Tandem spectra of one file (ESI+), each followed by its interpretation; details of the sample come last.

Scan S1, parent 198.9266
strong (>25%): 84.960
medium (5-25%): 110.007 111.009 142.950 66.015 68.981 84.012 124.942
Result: Reads as inorganic or metal-containing ion. A better scan would help confirm this. It comes off at 0.7 min.

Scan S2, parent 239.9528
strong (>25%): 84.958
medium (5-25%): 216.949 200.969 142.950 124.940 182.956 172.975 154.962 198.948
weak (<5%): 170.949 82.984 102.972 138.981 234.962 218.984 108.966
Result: Reads as inorganic or metal-containing ion. It comes off at 0.7 min.

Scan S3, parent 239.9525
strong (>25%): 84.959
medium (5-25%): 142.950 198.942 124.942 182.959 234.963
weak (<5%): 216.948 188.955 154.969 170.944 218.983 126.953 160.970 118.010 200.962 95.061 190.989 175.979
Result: Reads as inorganic or metal-containing ion. It comes off at 0.7 min.

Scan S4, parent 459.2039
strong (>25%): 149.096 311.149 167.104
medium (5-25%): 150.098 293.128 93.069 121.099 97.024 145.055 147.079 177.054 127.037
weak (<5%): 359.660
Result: Ion formula probably C21H32NO10+. The selected precursor is its M+1 isotope peak. It comes off at 5.5 min.

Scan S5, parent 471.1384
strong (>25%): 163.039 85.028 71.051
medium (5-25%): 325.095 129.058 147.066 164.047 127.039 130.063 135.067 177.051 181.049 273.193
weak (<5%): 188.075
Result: Reads as metal adduct ion. It comes off at 5.6 min.

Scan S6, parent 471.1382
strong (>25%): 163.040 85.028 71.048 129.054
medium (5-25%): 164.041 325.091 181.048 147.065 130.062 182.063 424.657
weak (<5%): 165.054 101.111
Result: Reads as metal adduct ion. It comes off at 5.7 min.

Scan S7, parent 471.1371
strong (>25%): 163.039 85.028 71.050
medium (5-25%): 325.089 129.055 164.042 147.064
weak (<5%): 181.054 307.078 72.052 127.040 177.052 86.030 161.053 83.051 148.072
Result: Reads as metal adduct ion. It comes off at 5.9 min.

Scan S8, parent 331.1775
strong (>25%): 119.085 [C9H11+]
medium (5-25%): 135.083 81.069 [C6H9+] 91.053 [C7H7+] 197.131 [C15H17+] 211.116 [C8H19O6+] 183.111 177.136 69.034 [C4H5O+] 120.086 205.135 181.107 [C7H17O5+] 163.079 175.126 147.077 173.093 111.065 117.070 [C9H9+] 105.070 [C8H9+] 187.110 [C13H15O+] 93.074 131.084 [C10H11+]
Result: Ion formula probably C16H27O7+. It comes off at 6.8 min.

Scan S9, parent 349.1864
strong (>25%): 119.085 [C9H11+]
medium (5-25%): 135.081 151.073 159.114 93.069 [C7H9+] 121.100 137.094 [C9H13O+] 107.086 [C8H11+] 165.095 187.112 [C13H15O+] 107.049 [C7H7O+] 211.112 105.069 [C8H9+] 177.088 161.099
weak (<5%): 109.068 91.055 [C7H7+] 149.096 [C10H13O+] 97.061 245.115 [C15H17O3+] 121.064 [C8H9O+] 123.079 [C8H11O+]
Result: Ion formula probably C16H29O8+. This spectrum alone may not be enough to confirm it. It comes off at 7.8 min.

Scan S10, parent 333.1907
strong (>25%): 121.102 93.069 [C7H9+]
medium (5-25%): 119.087 [C9H11+] 122.103 95.088 135.080 147.078 [C10H11O+] 107.083 159.087 121.061 109.072 151.079 213.128 [C15H17O+] 318.037 197.124 145.101 159.118 [C12H15+] 105.069 [C8H9+] 169.088 [C9H13O3+] 81.071 [C6H9+] 137.092 203.107 [C13H15O2+]
Result: Ion formula probably C16H29O7+. It comes off at 8.2 min.

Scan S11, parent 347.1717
strong (>25%): 135.081 119.083 109.065 [C7H9O+] 227.105 [C15H15O2+] 107.085 [C8H11+] 153.091 [C9H13O2+]
medium (5-25%): 165.087 151.076 [C9H11O2+] 105.071 [C8H9+] 159.116 [C12H15+] 81.070 [C6H9+] 175.111 [C12H15O+] 93.067 203.109 [C13H15O2+] 121.062 133.063 [C9H9O+] 161.100 159.076 187.115 313.177 229.121 [C15H17O2+] 109.100 [C8H13+]
Result: Ion formula probably C16H27O8+. It comes off at 8.2 min.

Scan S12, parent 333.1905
strong (>25%): 121.102
medium (5-25%): 119.087 93.069 [C7H9+] 122.105 147.079 [C10H11O+] 135.081 105.071 [C8H9+] 81.069 [C6H9+] 95.085 [C7H11+] 159.118 [C12H15+] 91.053 [C7H7+] 151.072 161.096 [C11H13O+] 157.101 [C12H13+] 318.045 109.062 187.112 [C13H15O+] 143.086 [C11H11+] 160.088 171.117 [C13H15+] 191.102 213.121
Result: Ion formula probably C16H29O7+. It comes off at 8.2 min.

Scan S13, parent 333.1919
strong (>25%): 121.103 119.086 [C9H11+] 147.076
medium (5-25%): 109.063 93.070 [C7H9+] 135.083 122.108 151.076 [C9H11O2+] 121.063 [C8H9O+] 229.130 159.076 79.055 [C6H7+] 143.085 [C11H11+] 145.101 187.119 213.125 [C15H17O+] 149.091 209.136 [C9H21O5+] 203.107 [C13H15O2+] 131.082 105.072 221.106
Result: Ion formula probably C16H29O7+. It comes off at 8.2 min.

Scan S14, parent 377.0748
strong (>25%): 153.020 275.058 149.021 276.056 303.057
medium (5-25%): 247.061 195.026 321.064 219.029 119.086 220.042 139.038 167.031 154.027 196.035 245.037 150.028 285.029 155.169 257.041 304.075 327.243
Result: Reads as metal adduct ion. A better scan would help confirm this. It comes off at 8.4 min.

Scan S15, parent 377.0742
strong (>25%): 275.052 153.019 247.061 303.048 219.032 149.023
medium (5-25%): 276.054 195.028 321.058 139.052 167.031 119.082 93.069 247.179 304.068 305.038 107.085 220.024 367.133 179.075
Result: Reads as metal adduct ion. A better scan would help confirm this. It comes off at 8.4 min.

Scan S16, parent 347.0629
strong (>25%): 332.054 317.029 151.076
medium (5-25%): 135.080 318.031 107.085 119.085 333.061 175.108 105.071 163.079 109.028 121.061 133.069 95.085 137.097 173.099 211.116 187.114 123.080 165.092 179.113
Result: Reads as metal adduct ion. A better scan would help confirm this. It comes off at 8.6 min.

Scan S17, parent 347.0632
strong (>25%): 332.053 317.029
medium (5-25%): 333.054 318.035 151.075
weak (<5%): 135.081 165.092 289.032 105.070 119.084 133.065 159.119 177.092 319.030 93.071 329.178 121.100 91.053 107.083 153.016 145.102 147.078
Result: Reads as metal adduct ion. A better scan would help confirm this. It comes off at 8.7 min.

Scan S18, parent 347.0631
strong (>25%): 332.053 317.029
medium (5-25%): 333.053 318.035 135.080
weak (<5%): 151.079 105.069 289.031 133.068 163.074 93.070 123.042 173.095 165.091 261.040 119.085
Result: Reads as metal adduct ion. A better scan would help confirm this. It comes off at 8.7 min.

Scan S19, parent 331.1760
strong (>25%): 135.080 119.085 [C9H11+] 105.069 [C8H9+] 93.070 [C7H9+] 121.102 159.115 [C12H15+] 147.080 [C10H11O+] 165.090 [C10H13O2+] 107.083 149.094 [C10H13O+] 245.119 [C15H17O3+] 175.114 203.103 148.089 161.097 [C11H13O+] 79.054 [C6H7+] 267.176 121.063 [C8H9O+] 91.054 [C7H7+] 123.042 137.095 [C9H13O+] 117.071 [C9H9+]
Result: Ion formula probably C16H27O7+. This spectrum alone may not be enough to confirm it. It comes off at 9.2 min.

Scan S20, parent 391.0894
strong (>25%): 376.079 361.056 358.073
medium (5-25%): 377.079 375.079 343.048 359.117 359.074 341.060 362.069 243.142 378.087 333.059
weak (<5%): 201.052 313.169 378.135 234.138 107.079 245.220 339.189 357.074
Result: Reads as metal adduct ion. It comes off at 10.0 min.

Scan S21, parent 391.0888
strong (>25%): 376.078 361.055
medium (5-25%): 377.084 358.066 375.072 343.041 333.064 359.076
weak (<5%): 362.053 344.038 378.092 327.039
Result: Reads as metal adduct ion. It comes off at 10.0 min.

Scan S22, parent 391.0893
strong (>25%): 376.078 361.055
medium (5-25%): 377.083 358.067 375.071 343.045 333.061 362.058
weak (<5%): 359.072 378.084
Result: Reads as metal adduct ion. It comes off at 10.1 min.

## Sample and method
Organism: Eremophila foliosissima
Acquired on: micrOTOF-Q II
Run details: material: leaf extract; setting: eremean; phylogenetic clade: h12
Title: Plant tribe Myoporeae: 291 species and subspecies
